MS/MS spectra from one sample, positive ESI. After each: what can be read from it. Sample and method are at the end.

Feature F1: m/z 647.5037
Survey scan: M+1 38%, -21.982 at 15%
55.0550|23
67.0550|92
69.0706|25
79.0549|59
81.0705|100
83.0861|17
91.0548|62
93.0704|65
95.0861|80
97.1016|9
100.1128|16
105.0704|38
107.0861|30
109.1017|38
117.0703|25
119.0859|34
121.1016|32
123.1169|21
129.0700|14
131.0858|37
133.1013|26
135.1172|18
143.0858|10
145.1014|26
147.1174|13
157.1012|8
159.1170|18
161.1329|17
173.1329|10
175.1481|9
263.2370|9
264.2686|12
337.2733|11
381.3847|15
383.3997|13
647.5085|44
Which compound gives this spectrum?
Likely formula C43H68O5 ([M+H-H2O]+, ion C43H67O4+). It comes off at 13.6 min.
Fragment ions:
55.0550 C4H7+
67.0550 C5H7+
69.0706 C5H9+
79.0549 C6H7+
81.0705 C6H9+
83.0861 C6H11+
91.0548 C7H7+
93.0704 C7H9+
95.0861 C7H11+
97.1016 C7H13+
105.0704 C8H9+
107.0861 C8H11+
109.1017 C8H13+
117.0703 C9H9+
119.0859 C9H11+
121.1016 C9H13+
123.1169 C9H15+
129.0700 C10H9+
131.0858 C10H11+
133.1013 C10H13+
135.1172 C10H15+
143.0858 C11H11+
145.1014 C11H13+
147.1174 C11H15+
157.1012 C12H13+
159.1170 C12H15+
161.1329 C12H17+
173.1329 C13H17+
175.1481 C13H19+
263.2370 C18H31O+
647.5085 C43H67O4+ (precursor)

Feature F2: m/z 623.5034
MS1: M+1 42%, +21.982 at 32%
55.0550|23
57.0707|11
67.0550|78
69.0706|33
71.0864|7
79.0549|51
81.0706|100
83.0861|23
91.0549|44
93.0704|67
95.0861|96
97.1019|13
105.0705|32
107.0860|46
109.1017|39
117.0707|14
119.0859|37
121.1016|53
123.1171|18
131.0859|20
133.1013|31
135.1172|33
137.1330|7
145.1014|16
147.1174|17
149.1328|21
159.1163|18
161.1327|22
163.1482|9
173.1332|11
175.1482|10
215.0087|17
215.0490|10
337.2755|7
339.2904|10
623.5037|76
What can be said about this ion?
Ion formula probably C41H67O4+. It comes off at 13.6 min.
Fragment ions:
55.0550 C4H7+
57.0707 C4H9+
67.0550 C5H7+
69.0706 C5H9+
71.0864 C5H11+
79.0549 C6H7+
81.0706 C6H9+
83.0861 C6H11+
91.0549 C7H7+
93.0704 C7H9+
95.0861 C7H11+
97.1019 C7H13+
105.0705 C8H9+
107.0860 C8H11+
109.1017 C8H13+
117.0707 C9H9+
119.0859 C9H11+
121.1016 C9H13+
123.1171 C9H15+
131.0859 C10H11+
133.1013 C10H13+
135.1172 C10H15+
137.1330 C10H17+
145.1014 C11H13+
147.1174 C11H15+
149.1328 C11H17+
161.1327 C12H17+
163.1482 C12H19+
173.1332 C13H17+
175.1482 C13H19+
337.2755 C21H37O3+
339.2904 C21H39O3+
623.5037 C41H67O4+ (precursor)

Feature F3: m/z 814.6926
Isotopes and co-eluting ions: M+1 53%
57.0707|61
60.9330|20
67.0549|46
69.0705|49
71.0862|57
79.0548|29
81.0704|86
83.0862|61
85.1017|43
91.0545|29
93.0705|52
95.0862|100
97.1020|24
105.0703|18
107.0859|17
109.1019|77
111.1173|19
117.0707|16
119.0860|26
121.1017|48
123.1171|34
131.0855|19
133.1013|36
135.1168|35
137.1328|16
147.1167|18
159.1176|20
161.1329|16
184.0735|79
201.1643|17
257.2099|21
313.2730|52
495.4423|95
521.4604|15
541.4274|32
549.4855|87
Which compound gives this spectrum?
Fragments with one fitting formula: 161.1329 C12H17+, 159.1176 C12H15+, 147.1167 C11H15+, 137.1328 C10H17+, 135.1168 C10H15+, 133.1013 C10H13+, 131.0855 C10H11+, 123.1171 C9H15+, 121.1017 C9H13+, 119.0860 C9H11+, 117.0707 C9H9+, 111.1173 C8H15+, 109.1019 C8H13+, 107.0859 C8H11+, 105.0703 C8H9+, 97.1020 C7H13+, 95.0862 C7H11+, 93.0705 C7H9+, 91.0545 C7H7+, 85.1017 C6H13+, 83.0862 C6H11+, 81.0704 C6H9+, 79.0548 C6H7+, 71.0862 C5H11+, 69.0705 C5H9+, 67.0549 C5H7+, 57.0707 C4H9+. It comes off at 13.6 min.

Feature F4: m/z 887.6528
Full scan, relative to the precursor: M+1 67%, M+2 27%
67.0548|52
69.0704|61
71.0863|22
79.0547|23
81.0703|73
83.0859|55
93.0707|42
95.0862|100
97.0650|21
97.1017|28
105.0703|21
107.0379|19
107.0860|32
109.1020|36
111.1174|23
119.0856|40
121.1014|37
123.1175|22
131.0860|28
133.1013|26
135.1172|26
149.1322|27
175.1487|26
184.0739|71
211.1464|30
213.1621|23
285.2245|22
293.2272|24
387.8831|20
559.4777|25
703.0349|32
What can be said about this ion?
Fragments with one fitting formula: 135.1172 C10H15+, 133.1013 C10H13+, 131.0860 C10H11+, 123.1175 C9H15+, 121.1014 C9H13+, 119.0856 C9H11+, 111.1174 C8H15+, 109.1020 C8H13+, 107.0860 C8H11+, 105.0703 C8H9+, 97.1017 C7H13+, 97.0650 C6H9O+, 95.0862 C7H11+, 93.0707 C7H9+, 83.0859 C6H11+, 81.0703 C6H9+, 79.0547 C6H7+, 71.0863 C5H11+, 69.0704 C5H9+, 67.0548 C5H7+. It comes off at 13.7 min.

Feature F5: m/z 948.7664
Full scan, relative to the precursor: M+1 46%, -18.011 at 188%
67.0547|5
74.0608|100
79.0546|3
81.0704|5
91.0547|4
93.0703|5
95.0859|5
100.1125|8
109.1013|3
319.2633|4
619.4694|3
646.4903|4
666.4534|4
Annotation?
Fragments with one fitting formula: 100.1125 C6H14N+, 81.0704 C6H9+, 74.0608 C3H8NO+. It comes off at 13.7 min.

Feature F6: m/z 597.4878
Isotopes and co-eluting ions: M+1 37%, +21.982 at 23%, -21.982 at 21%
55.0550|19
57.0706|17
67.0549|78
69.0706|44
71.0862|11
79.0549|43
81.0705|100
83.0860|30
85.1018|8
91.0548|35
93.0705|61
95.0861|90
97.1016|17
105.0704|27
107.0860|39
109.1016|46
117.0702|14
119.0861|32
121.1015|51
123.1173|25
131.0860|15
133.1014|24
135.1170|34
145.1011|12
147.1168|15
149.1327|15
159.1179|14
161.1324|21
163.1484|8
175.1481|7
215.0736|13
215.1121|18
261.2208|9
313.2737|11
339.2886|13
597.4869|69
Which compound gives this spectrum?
Ion formula probably C39H65O4+. It comes off at 13.8 min.
Fragment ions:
55.0550 C4H7+
57.0706 C4H9+
67.0549 C5H7+
69.0706 C5H9+
71.0862 C5H11+
79.0549 C6H7+
81.0705 C6H9+
83.0860 C6H11+
85.1018 C6H13+
91.0548 C7H7+
93.0705 C7H9+
95.0861 C7H11+
97.1016 C7H13+
105.0704 C8H9+
107.0860 C8H11+
109.1016 C8H13+
117.0702 C9H9+
119.0861 C9H11+
121.1015 C9H13+
123.1173 C9H15+
131.0860 C10H11+
133.1014 C10H13+
135.1170 C10H15+
145.1011 C11H13+
147.1168 C11H15+
149.1327 C11H17+
159.1179 C12H15+
161.1324 C12H17+
163.1484 C12H19+
175.1481 C13H19+
313.2737 C19H37O3+
597.4869 C39H65O4+ (precursor)

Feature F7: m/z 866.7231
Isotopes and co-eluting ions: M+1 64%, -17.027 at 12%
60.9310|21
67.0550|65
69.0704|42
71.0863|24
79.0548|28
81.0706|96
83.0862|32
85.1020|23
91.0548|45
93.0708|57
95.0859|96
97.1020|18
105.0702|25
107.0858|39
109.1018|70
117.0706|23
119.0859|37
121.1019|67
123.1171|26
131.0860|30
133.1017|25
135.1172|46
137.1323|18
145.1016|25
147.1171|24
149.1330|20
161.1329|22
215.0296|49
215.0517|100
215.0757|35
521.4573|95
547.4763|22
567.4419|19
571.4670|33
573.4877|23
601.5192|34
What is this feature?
Composition C55H96NO6+; not identified further. Class: Glycerolipids. It comes off at 13.8 min.
Fragment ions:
67.0550 C5H7+
69.0704 C5H9+
71.0863 C5H11+
79.0548 C6H7+
81.0706 C6H9+
83.0862 C6H11+
85.1020 C6H13+
91.0548 C7H7+
93.0708 C7H9+
95.0859 C7H11+
97.1020 C7H13+
105.0702 C8H9+
107.0858 C8H11+
109.1018 C8H13+
117.0706 C9H9+
119.0859 C9H11+
121.1019 C9H13+
123.1171 C9H15+
131.0860 C10H11+
133.1017 C10H13+
135.1172 C10H15+
137.1323 C10H17+
145.1016 C11H13+
147.1171 C11H15+
149.1330 C11H17+
161.1329 C12H17+
521.4573 C33H61O4+
567.4419 C37H59O4+
573.4877 C37H65O4+
601.5192 C39H69O4+

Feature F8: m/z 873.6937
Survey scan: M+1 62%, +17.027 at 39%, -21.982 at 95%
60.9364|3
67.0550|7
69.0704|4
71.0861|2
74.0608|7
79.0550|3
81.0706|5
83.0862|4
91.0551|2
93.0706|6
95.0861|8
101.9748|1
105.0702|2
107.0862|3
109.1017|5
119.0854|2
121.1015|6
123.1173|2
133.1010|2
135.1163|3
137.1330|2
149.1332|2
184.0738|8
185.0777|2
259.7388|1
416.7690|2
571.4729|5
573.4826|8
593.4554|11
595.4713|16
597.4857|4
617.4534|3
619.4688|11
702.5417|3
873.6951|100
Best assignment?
Fragments with one fitting formula: 149.1332 C11H17+, 137.1330 C10H17+, 133.1010 C10H13+, 123.1173 C9H15+, 121.1015 C9H13+, 119.0854 C9H11+, 109.1017 C8H13+, 107.0862 C8H11+, 105.0702 C8H9+, 95.0861 C7H11+, 93.0706 C7H9+, 91.0551 C7H7+, 83.0862 C6H11+, 81.0706 C6H9+, 79.0550 C6H7+, 74.0608 C3H8NO+, 71.0861 C5H11+, 69.0704 C5H9+, 67.0550 C5H7+. It comes off at 13.8 min.

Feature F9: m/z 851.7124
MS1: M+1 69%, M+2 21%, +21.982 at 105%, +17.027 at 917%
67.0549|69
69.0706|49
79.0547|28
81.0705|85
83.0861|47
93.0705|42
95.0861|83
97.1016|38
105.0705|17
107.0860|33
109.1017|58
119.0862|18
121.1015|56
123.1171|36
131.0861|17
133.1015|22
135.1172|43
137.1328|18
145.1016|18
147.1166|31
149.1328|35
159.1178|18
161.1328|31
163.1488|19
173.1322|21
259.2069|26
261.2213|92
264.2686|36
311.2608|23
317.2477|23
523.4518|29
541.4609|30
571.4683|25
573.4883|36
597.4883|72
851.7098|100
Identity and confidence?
Fragments with one fitting formula: 163.1488 C12H19+, 161.1328 C12H17+, 159.1178 C12H15+, 149.1328 C11H17+, 145.1016 C11H13+, 137.1328 C10H17+, 135.1172 C10H15+, 133.1015 C10H13+, 131.0861 C10H11+, 123.1171 C9H15+, 121.1015 C9H13+, 119.0862 C9H11+, 109.1017 C8H13+, 107.0860 C8H11+, 105.0705 C8H9+, 97.1016 C7H13+, 95.0861 C7H11+, 93.0705 C7H9+, 83.0861 C6H11+, 81.0705 C6H9+, 79.0547 C6H7+, 69.0706 C5H9+, 67.0549 C5H7+. It comes off at 13.8 min.

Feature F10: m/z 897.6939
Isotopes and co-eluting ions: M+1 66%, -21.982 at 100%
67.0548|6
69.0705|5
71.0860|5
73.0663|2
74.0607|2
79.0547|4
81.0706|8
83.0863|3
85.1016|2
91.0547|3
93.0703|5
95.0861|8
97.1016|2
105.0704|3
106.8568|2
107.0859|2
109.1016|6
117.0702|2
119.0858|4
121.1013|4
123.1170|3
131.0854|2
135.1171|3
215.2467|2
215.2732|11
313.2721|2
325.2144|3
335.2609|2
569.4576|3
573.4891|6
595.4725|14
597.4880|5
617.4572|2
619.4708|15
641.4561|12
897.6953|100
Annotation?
Ion formula probably C57H94NaO6+. It comes off at 13.8 min.
Fragment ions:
67.0548 C5H7+
69.0705 C5H9+
71.0860 C5H11+
79.0547 C6H7+
81.0706 C6H9+
83.0863 C6H11+
85.1016 C6H13+
91.0547 C7H7+
93.0703 C7H9+
95.0861 C7H11+
97.1016 C7H13+
105.0704 C8H9+
107.0859 C8H11+
109.1016 C8H13+
117.0702 C9H9+
119.0858 C9H11+
121.1013 C9H13+
123.1170 C9H15+
131.0854 C10H11+
135.1171 C10H15+
325.2144 C20H30NaO2+
619.4708 C39H64NaO4+
641.4561 C41H62NaO4+
897.6953 C57H94NaO6+ (precursor)

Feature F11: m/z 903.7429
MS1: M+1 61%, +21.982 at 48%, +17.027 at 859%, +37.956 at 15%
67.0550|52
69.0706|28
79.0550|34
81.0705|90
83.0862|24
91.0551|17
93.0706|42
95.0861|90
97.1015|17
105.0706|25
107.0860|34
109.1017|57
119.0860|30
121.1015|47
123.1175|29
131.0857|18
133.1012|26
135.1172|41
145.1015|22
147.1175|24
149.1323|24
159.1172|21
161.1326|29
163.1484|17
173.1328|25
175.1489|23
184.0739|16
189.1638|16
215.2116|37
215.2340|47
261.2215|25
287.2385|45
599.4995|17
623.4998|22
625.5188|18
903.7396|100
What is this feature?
Fragments with one fitting formula: 173.1328 C13H17+, 163.1484 C12H19+, 161.1326 C12H17+, 159.1172 C12H15+, 147.1175 C11H15+, 145.1015 C11H13+, 135.1172 C10H15+, 133.1012 C10H13+, 131.0857 C10H11+, 123.1175 C9H15+, 121.1015 C9H13+, 119.0860 C9H11+, 109.1017 C8H13+, 107.0860 C8H11+, 105.0706 C8H9+, 97.1015 C7H13+, 95.0861 C7H11+, 93.0706 C7H9+, 91.0551 C7H7+, 83.0862 C6H11+, 81.0705 C6H9+, 79.0550 C6H7+, 69.0706 C5H9+, 67.0550 C5H7+. It comes off at 14.0 min.

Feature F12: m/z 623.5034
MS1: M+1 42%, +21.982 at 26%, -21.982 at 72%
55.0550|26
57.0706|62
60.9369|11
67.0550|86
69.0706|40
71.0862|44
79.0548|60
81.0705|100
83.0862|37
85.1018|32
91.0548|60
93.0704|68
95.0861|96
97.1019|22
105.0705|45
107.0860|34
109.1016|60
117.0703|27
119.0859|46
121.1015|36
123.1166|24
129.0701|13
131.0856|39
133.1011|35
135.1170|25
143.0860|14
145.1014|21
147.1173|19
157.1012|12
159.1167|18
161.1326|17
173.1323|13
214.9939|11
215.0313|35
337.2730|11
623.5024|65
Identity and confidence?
Ion formula probably C41H67O4+. It comes off at 14.0 min.
Fragment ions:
55.0550 C4H7+
57.0706 C4H9+
67.0550 C5H7+
69.0706 C5H9+
71.0862 C5H11+
79.0548 C6H7+
81.0705 C6H9+
83.0862 C6H11+
85.1018 C6H13+
91.0548 C7H7+
93.0704 C7H9+
95.0861 C7H11+
97.1019 C7H13+
105.0705 C8H9+
107.0860 C8H11+
109.1016 C8H13+
117.0703 C9H9+
119.0859 C9H11+
121.1015 C9H13+
123.1166 C9H15+
129.0701 C10H9+
131.0856 C10H11+
133.1011 C10H13+
135.1170 C10H15+
143.0860 C11H11+
145.1014 C11H13+
147.1173 C11H15+
157.1012 C12H13+
159.1167 C12H15+
161.1326 C12H17+
173.1323 C13H17+
623.5024 C41H67O4+ (precursor)

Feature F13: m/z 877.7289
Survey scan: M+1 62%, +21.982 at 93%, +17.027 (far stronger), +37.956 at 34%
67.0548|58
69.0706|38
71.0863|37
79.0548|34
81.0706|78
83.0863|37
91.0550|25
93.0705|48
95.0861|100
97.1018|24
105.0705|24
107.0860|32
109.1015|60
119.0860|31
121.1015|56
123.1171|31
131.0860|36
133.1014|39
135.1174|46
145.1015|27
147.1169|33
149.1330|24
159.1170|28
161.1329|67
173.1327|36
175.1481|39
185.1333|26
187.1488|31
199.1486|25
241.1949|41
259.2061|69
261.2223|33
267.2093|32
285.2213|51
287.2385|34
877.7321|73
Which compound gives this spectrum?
Likely formula C57H96O6 ([M+H]+, ion C57H97O6+). Class: Glycerolipids. It comes off at 14.1 min.
Fragment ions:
67.0548 C5H7+
69.0706 C5H9+
71.0863 C5H11+
79.0548 C6H7+
81.0706 C6H9+
83.0863 C6H11+
91.0550 C7H7+
93.0705 C7H9+
95.0861 C7H11+
97.1018 C7H13+
105.0705 C8H9+
107.0860 C8H11+
109.1015 C8H13+
119.0860 C9H11+
121.1015 C9H13+
123.1171 C9H15+
131.0860 C10H11+
133.1014 C10H13+
135.1174 C10H15+
145.1015 C11H13+
147.1169 C11H15+
149.1330 C11H17+
159.1170 C12H15+
161.1329 C12H17+
173.1327 C13H17+
175.1481 C13H19+
185.1333 C14H17+
187.1488 C14H19+
199.1486 C15H19+
259.2061 C18H27O+
261.2223 C18H29O+
285.2213 C20H29O+
287.2385 C20H31O+
877.7321 C57H97O6+ (precursor)

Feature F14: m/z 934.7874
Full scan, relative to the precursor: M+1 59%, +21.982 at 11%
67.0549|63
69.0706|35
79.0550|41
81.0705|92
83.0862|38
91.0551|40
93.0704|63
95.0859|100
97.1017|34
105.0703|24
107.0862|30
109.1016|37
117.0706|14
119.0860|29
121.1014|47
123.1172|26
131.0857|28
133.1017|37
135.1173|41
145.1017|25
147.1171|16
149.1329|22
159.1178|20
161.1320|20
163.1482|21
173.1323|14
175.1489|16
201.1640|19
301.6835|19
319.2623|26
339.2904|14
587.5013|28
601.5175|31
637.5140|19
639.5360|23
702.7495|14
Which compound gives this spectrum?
Ion formula probably C60H104NO6+. It comes off at 14.2 min.
Fragment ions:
67.0549 C5H7+
69.0706 C5H9+
79.0550 C6H7+
81.0705 C6H9+
83.0862 C6H11+
91.0551 C7H7+
93.0704 C7H9+
95.0859 C7H11+
97.1017 C7H13+
105.0703 C8H9+
107.0862 C8H11+
109.1016 C8H13+
117.0706 C9H9+
119.0860 C9H11+
121.1014 C9H13+
123.1172 C9H15+
131.0857 C10H11+
133.1017 C10H13+
135.1173 C10H15+
145.1017 C11H13+
147.1171 C11H15+
149.1329 C11H17+
159.1178 C12H15+
163.1482 C12H19+
173.1323 C13H17+
175.1489 C13H19+
201.1640 C15H21+
339.2904 C21H39O3+
639.5360 C42H71O4+
702.7495 C48H96NO+

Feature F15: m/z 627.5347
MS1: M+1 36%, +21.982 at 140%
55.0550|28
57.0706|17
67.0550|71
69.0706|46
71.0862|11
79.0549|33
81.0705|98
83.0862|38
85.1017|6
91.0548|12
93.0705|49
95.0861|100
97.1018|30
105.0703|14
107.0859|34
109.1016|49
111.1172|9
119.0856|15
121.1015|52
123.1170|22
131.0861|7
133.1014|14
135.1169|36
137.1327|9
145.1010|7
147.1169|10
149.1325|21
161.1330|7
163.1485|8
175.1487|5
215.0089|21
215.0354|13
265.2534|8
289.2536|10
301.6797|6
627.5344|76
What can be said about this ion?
Likely formula C41H72O5 ([M+H-H2O]+, ion C41H71O4+). Class: Glycerolipids. It comes off at 14.3 min.
Fragment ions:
55.0550 C4H7+
57.0706 C4H9+
67.0550 C5H7+
69.0706 C5H9+
71.0862 C5H11+
79.0549 C6H7+
81.0705 C6H9+
83.0862 C6H11+
85.1017 C6H13+
91.0548 C7H7+
93.0705 C7H9+
95.0861 C7H11+
97.1018 C7H13+
105.0703 C8H9+
107.0859 C8H11+
109.1016 C8H13+
111.1172 C8H15+
119.0856 C9H11+
121.1015 C9H13+
123.1170 C9H15+
131.0861 C10H11+
133.1014 C10H13+
135.1169 C10H15+
137.1327 C10H17+
145.1010 C11H13+
147.1169 C11H15+
149.1325 C11H17+
161.1330 C12H17+
163.1485 C12H19+
175.1487 C13H19+
265.2534 C18H33O+
289.2536 C20H33O+
627.5344 C41H71O4+ (precursor)

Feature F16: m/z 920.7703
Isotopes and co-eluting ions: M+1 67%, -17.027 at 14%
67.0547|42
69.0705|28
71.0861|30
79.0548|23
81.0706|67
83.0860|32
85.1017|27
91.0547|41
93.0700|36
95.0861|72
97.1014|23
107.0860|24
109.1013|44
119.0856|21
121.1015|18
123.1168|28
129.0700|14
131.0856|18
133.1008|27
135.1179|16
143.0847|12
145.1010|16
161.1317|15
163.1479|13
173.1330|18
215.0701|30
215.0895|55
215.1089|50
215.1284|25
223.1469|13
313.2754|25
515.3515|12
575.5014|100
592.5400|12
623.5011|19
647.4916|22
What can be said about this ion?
Composition C59H102NO6+; not identified further. Class: Glycerolipids. It comes off at 14.4 min.
Fragment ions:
67.0547 C5H7+
69.0705 C5H9+
71.0861 C5H11+
79.0548 C6H7+
81.0706 C6H9+
83.0860 C6H11+
85.1017 C6H13+
91.0547 C7H7+
93.0700 C7H9+
95.0861 C7H11+
97.1014 C7H13+
107.0860 C8H11+
109.1013 C8H13+
119.0856 C9H11+
121.1015 C9H13+
123.1168 C9H15+
129.0700 C10H9+
131.0856 C10H11+
133.1008 C10H13+
135.1179 C10H15+
145.1010 C11H13+
163.1479 C12H19+
173.1330 C13H17+
215.0701 C13H11O3+
215.1284 C11H19O4+
313.2754 C19H37O3+
647.4916 C42H65NO4+•

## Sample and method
Organism: Danio rerio
MS platform: Thermo Q Exactive HF-X Orbitrap
Study design: Lipidomics of skeletal muscle from zebrafish lacking Tango2, a gene mutated in human episodic rhabdomyolysis, compared with wild-type siblings. The study asks how Tango2 deficiency alters glycerolipid composition at the basal state.
Material: muscle
Genotype: wild type
Time: 4 weeks
Method: reversed phase C18, positive/negative switching, lipidomics
This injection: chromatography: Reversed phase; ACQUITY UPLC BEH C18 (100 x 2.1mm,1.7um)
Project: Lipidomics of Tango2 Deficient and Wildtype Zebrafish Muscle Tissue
